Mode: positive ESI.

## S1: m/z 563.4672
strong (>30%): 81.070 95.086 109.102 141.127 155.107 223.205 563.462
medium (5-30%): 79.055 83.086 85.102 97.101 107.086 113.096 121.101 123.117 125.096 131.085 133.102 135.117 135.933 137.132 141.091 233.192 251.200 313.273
Tentative composition C35H63O5+. RT = 781 s.
Peak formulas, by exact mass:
563.462 precursor
251.200 C16H27O2+
223.205 C15H27O+
155.107 C9H15O2+
141.127 C9H17O+
141.091 C8H13O2+
137.132 C10H17+
135.117 C10H15+
125.096 C8H13O+
123.117 C9H15+
113.096 C7H13O+
109.102 C8H13+
107.086 C8H11+
97.101 C7H13+
95.086 C7H11+
85.102 C6H13+
83.086 C6H11+
81.070 C6H9+
79.055 C6H7+

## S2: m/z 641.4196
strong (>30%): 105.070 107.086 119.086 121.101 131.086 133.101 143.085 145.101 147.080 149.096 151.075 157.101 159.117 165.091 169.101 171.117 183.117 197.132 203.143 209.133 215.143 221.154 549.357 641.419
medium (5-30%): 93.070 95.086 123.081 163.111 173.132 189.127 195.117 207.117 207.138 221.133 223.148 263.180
Ion formula C42H57O5+; adduct and structure open. Class: Prenol lipids. RT = 785 s.
Chance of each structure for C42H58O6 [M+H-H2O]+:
0.23 Fucoxanthin, CC(=O)OC1CC(C)(C)C(=C=CC(C)=CC=CC(C)=CC=CC=C(C)C=CC=C(C)C(=O)CC23OC2(C)CC(O)CC3(C)C)C(C)(O)C1
0.77 not listed
Peak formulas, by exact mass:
641.419 precursor
549.357 C35H49O5+ (C7H8 lost)
263.180 C20H23+
223.148 C17H19+
221.154 C14H21O2+
221.133 C17H17+
215.143 C15H19O+
209.133 C16H17+
207.138 C13H19O2+
207.117 C16H15+
203.143 C14H19O+
197.132 C15H17+
195.117 C15H15+
189.127 C13H17O+
183.117 C14H15+
173.132 C13H17+
171.117 C13H15+
169.101 C13H13+
165.091 C10H13O2+
163.111 C11H15O+
159.117 C12H15+
157.101 C12H13+
151.075 C9H11O2+
149.096 C10H13O+
147.080 C10H11O+
145.101 C11H13+
143.085 C11H11+
131.086 C10H11+
123.081 C8H11O+
119.086 C9H11+
107.086 C8H11+
105.070 C8H9+
95.086 C7H11+
93.070 C7H9+

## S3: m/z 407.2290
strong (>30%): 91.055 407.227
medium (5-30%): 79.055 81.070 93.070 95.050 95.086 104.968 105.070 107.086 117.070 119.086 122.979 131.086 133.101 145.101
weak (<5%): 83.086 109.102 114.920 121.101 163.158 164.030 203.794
Small ions: 145.101 C11H13+, 131.086 C10H11+, 119.086 C9H11+, 117.070 C9H9+, 107.086 C8H11+, 105.070 C8H9+, 95.086 C7H11+, 95.050 C6H7O+, 93.070 C7H9+, 91.055 C7H7+, 81.070 C6H9+, 79.055 C6H7+. Often a marker: 91.055 (benzyl or tropylium); isomers are possible. No confident formula. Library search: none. RT = 778 s

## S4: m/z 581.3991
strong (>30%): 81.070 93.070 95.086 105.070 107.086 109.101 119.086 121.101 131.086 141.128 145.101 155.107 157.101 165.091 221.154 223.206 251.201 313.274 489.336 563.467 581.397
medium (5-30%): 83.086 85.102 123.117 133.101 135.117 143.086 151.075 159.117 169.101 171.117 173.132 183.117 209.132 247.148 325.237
Tentative composition C40H53O3+. This spectrum alone may not be enough to confirm it. RT = 781 s.
Peak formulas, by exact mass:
581.397 precursor
489.336 C33H45O3+ (C7H8 lost)
313.274 C19H37O3+
251.201 C16H27O2+
247.148 C19H19+
223.206 C15H27O+
221.154 C14H21O2+
209.132 C16H17+
183.117 C14H15+
173.132 C13H17+
171.117 C13H15+
169.101 C13H13+
165.091 C10H13O2+
159.117 C12H15+
157.101 C12H13+
155.107 C9H15O2+
151.075 C9H11O2+
145.101 C11H13+
143.086 C11H11+
141.128 C9H17O+
135.117 C10H15+
131.086 C10H11+
123.117 C9H15+
119.086 C9H11+
109.101 C8H13+
107.086 C8H11+
105.070 C8H9+
95.086 C7H11+
93.070 C7H9+
85.102 C6H13+
83.086 C6H11+
81.070 C6H9+

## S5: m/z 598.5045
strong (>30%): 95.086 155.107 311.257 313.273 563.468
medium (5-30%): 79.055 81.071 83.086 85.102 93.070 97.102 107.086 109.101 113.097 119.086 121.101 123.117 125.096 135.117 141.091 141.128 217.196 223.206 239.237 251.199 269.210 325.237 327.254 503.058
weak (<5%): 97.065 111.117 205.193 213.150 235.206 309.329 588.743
Tentative composition C35H68NO6+. RT = 779 s.
Peak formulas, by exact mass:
563.468 C35H63O5+ (H2O + NH3 lost)
327.254 C19H35O4+
325.237 C19H33O4+
239.237 C16H31O+
235.206 C16H27O+
223.206 C15H27O+
217.196 C16H25+
155.107 C9H15O2+
141.128 C9H17O+
141.091 C8H13O2+
135.117 C10H15+
125.096 C8H13O+
123.117 C9H15+
119.086 C9H11+
113.097 C7H13O+
111.117 C8H15+
109.101 C8H13+
107.086 C8H11+
97.102 C7H13+
97.065 C6H9O+
95.086 C7H11+
93.070 C7H9+
85.102 C6H13+
83.086 C6H11+
81.071 C6H9+
79.055 C6H7+

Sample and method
Source given for the study: environmental samples
Instrument: Q Exactive
Preparation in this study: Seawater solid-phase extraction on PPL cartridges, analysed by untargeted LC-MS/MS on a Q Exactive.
Extract: PPL solid-phase extraction
Material: coastal sea water DOM
Study: Coastla Survey from Algoa Bay South Africa
